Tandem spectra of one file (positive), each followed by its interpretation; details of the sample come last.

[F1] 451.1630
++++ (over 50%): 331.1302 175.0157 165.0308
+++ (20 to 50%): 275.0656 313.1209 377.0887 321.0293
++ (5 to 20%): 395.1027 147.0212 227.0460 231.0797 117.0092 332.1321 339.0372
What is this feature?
Best ion formula, uncertain: C19H33O8P2+. Elutes at 4.9 min.
Peaks:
- m/z 147.0212 C5H8O3P+
- m/z 165.0308 C5H10O4P+
- m/z 175.0157 C6H8O4P+
- m/z 313.1209 C15H22O5P+
- m/z 321.0293 C11H15O7P2+
- m/z 395.1027 C15H25O8P2+ (loss of C4H8)

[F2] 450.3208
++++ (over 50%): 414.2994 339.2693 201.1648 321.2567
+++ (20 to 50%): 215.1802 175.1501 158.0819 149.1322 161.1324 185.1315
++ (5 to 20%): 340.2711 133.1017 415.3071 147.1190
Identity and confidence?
Likely Glycoursodeoxycholic acid, CC(CCC(=O)NCC(=O)O)C1CCC2C3C(O)CC4CC(O)CCC4(C)C3CCC12C (C26H43NO5, [M+H]+). Likely class: Steroids and steroid derivatives. Elutes at 5.3 min.
Peaks:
- m/z 133.1017 C10H13+
- m/z 149.1322 C11H17+
- m/z 158.0819 C7H12NO3+ from *C(C)CCC(=O)NCC(=O)O
- m/z 161.1324 C12H17+
- m/z 201.1648 C15H21+
- m/z 215.1802 C16H23+
- m/z 339.2693 C24H35O+
- m/z 414.2994 C26H40NO3+ (loss of 2 H2O)
Candidates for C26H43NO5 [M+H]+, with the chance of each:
- 83% Glycoursodeoxycholic acid, CC(CCC(=O)NCC(=O)O)C1CCC2C3C(O)CC4CC(O)CCC4(C)C3CCC12C
- 3% glycodeoxycholic acid, CC(CCC(=O)NCC(=O)O)C1CCC2C3CCC4CC(O)CCC4(C)C3CC(O)C12C
- 14% something else

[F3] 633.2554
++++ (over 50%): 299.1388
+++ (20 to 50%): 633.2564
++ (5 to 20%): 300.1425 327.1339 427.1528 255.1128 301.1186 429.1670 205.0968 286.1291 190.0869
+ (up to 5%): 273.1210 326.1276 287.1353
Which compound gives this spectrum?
Best ion formula, uncertain: C33H37N4O9+. Elutes at 5.3 min.
Peaks:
- m/z 190.0869 C11H12NO2+
- m/z 205.0968 C11H13N2O2+
- m/z 255.1128 C15H15N2O2+
- m/z 286.1291 C13H20NO6+
- m/z 299.1388 C17H19N2O3+
- m/z 301.1186 C16H17N2O4+
- m/z 327.1339 C18H19N2O4+
- m/z 427.1528 C25H21N3O4+•
- m/z 429.1670 C22H25N2O7+
- m/z 633.2564 C33H37N4O9+ (precursor)

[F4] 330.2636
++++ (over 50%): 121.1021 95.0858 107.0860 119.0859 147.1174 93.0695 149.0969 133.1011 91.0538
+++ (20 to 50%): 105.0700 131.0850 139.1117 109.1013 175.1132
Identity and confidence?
C18H36NO4+; most likely C18H32O4 as [M+NH4]+. No structure assigned. Elutes at 6.1 min.
Peaks:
- m/z 91.0538 C7H7+
- m/z 93.0695 C7H9+
- m/z 95.0858 C7H11+
- m/z 105.0700 C8H9+
- m/z 107.0860 C8H11+
- m/z 109.1013 C8H13+
- m/z 119.0859 C9H11+
- m/z 121.1021 C9H13+
- m/z 131.0850 C10H11+
- m/z 133.1011 C10H13+
- m/z 139.1117 C9H15O+
- m/z 147.1174 C11H15+
- m/z 149.0969 C10H13O+

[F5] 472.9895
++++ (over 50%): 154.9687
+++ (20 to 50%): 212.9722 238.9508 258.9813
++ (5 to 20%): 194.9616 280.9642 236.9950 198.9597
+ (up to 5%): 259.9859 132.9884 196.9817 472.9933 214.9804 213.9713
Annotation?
Likely inorganic or metal-containing ion. Elutes at 0.4 min.

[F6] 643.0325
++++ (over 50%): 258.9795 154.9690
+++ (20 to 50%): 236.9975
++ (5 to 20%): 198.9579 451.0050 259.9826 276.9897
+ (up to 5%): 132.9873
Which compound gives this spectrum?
Likely inorganic or metal-containing ion. Elutes at 0.3 min.

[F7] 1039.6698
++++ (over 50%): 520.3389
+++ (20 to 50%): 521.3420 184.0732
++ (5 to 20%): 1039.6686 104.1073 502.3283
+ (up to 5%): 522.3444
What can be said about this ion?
Best ion formula, uncertain: C52H101N2O14P2+. Much of the strong signal is not assigned to this ion. Elutes at 6.3 min.

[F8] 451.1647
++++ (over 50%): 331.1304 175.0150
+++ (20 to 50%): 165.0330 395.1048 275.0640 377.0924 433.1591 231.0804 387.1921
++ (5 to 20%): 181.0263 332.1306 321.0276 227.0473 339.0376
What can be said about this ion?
Best ion formula, uncertain: C19H33O8P2+. Elutes at 5.1 min.

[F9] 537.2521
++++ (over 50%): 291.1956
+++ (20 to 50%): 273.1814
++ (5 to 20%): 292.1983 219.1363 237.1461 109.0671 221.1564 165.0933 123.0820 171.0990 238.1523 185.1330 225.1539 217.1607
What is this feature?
Unassigned. Elutes at 3.6 min.

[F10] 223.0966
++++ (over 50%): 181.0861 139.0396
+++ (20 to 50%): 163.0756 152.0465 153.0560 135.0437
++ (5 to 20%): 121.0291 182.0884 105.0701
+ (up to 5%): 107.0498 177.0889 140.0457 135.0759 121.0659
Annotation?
Ion formula C12H15O4+; adduct and structure open. Likely class: Fatty Acyls. Elutes at 4.6 min.
Peaks:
- m/z 105.0701 C8H9+
- m/z 107.0498 C7H7O+
- m/z 121.0291 C7H5O2+
- m/z 135.0437 C8H7O2+ (loss of C4H8O2)
- m/z 139.0396 C7H7O3+ (loss of C5H8O)
- m/z 152.0465 C8H8O3+•
- m/z 163.0756 C10H11O2+ (loss of C2H4O2)
- m/z 181.0861 C10H13O3+ (loss of C2H2O)
Candidates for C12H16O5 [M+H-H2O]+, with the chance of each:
- 30% CMPF, CCCc1oc(CCC(=O)O)c(C(=O)O)c1C
- 70% something else

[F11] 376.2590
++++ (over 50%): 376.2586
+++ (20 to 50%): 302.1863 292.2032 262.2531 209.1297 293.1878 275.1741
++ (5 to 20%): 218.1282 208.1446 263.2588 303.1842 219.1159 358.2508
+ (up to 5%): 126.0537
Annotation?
[M+H]+ of C21H33N3O3; best candidate, uncertain: CC(C)(C)C(=O)Nc1cc(NC(=O)C(C)(C)C)cc(NC(=O)C(C)(C)C)c1. Likely class: Benzene and substituted derivatives. Elutes at 5.5 min.
Peaks:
- m/z 208.1446 C11H18N3O+
- m/z 209.1297 C11H17N2O2+
- m/z 262.2531 C18H32N+
- m/z 292.2032 C16H26N3O2+ (loss of C5H8O)
- m/z 302.1863 C17H24N3O2+ (loss of C4H10O)
- m/z 303.1842 C18H25NO3+•
- m/z 358.2508 C21H32N3O2+ (loss of H2O)
- m/z 376.2586 C21H34N3O3+ (precursor)
Candidates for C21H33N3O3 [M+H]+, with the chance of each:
- 68% CC(C)(C)C(=O)Nc1cc(NC(=O)C(C)(C)C)cc(NC(=O)C(C)(C)C)c1
- 32% something else

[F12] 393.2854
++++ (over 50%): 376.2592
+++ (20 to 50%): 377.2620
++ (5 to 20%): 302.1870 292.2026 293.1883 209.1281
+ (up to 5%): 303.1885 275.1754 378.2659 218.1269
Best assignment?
[M+NH4]+ of C21H33N3O3; best candidate, uncertain: CC(C)(C)C(=O)Nc1cc(NC(=O)C(C)(C)C)cc(NC(=O)C(C)(C)C)c1. Likely class: Benzene and substituted derivatives. Elutes at 5.5 min.
Peaks:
- m/z 209.1281 C11H17N2O2+
- m/z 292.2026 C16H26N3O2+
- m/z 302.1870 C19H26O3+•
- m/z 376.2592 C21H34N3O3+ (loss of NH3)
Candidates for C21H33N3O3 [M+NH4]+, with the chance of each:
- 67% CC(C)(C)C(=O)Nc1cc(NC(=O)C(C)(C)C)cc(NC(=O)C(C)(C)C)c1
- 5% N-[3,5-bis(2-methylbutanoylamino)phenyl]-2-methylbutanamide, CCC(C)C(=O)Nc1cc(NC(=O)C(C)CC)cc(NC(=O)C(C)CC)c1
- 28% something else

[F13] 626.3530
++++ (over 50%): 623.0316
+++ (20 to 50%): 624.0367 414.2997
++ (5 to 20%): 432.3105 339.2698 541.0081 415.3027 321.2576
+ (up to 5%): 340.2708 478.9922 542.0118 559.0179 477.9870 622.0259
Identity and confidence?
C32H52NO11+; most likely C32H51NO11 as [M+H]+. No structure assigned. Much of the strong signal is not assigned to this ion. Elutes at 4.8 min.

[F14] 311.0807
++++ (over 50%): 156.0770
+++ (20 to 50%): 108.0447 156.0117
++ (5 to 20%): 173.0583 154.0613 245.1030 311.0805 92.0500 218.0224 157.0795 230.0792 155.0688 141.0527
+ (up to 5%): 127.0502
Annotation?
Likely Sulfadimethoxine, COc1cc(NS(=O)(=O)c2ccc(N)cc2)nc(OC)n1 (C12H14N4O4S, [M+H]+). Elutes at 3.8 min.
Peaks:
- m/z 92.0500 C6H6N+ from *c1ccc(N)cc1
- m/z 108.0447 C6H6NO+
- m/z 127.0502 C5H7N2O2+
- m/z 154.0613 C6H8N3O2+ from *Nc1cc(OC)nc(OC)n1
- m/z 156.0117 C6H6NO2S+ from *S(=O)(=O)c1ccc(N)cc1
- m/z 156.0770 C6H10N3O2+ from *Nc1cc(OC)nc(OC)n1
- m/z 173.0583 C9H7N3O+•
- m/z 218.0224 C6H8N3O4S+ from *S(=O)(=O)Nc1cc(OC)nc(OC)n1
- m/z 245.1030 C12H13N4O2+ (loss of H2O2S)
- m/z 311.0805 C12H15N4O4S+ (precursor)
Candidates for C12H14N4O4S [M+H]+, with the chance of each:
- 78% Sulfadimethoxine, COc1cc(NS(=O)(=O)c2ccc(N)cc2)nc(OC)n1
- 9% sulphamoprine, COc1cc(OC)nc(NS(=O)(=O)c2ccc(N)cc2)n1
- 5% Sulfadoxine, COc1ncnc(NS(=O)(=O)c2ccc(N)cc2)c1OC
- 8% something else

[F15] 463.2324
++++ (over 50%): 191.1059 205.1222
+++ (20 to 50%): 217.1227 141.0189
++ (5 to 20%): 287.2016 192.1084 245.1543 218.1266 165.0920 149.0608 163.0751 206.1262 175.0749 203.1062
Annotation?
Ion formula C25H35O8+; adduct and structure open. Elutes at 5.4 min.
Peaks:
- m/z 141.0189 C6H5O4+
- m/z 149.0608 C9H9O2+
- m/z 163.0751 C10H11O2+
- m/z 165.0920 C10H13O2+
- m/z 175.0749 C11H11O2+
- m/z 203.1062 C13H15O2+
- m/z 205.1222 C13H17O2+
- m/z 217.1227 C14H17O2+
- m/z 245.1543 C16H21O2+
- m/z 287.2016 C19H27O2+

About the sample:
Sample origin: Homo sapiens
Instrument: maXis
Material: plasma
Study: S aureus infection biomarkers
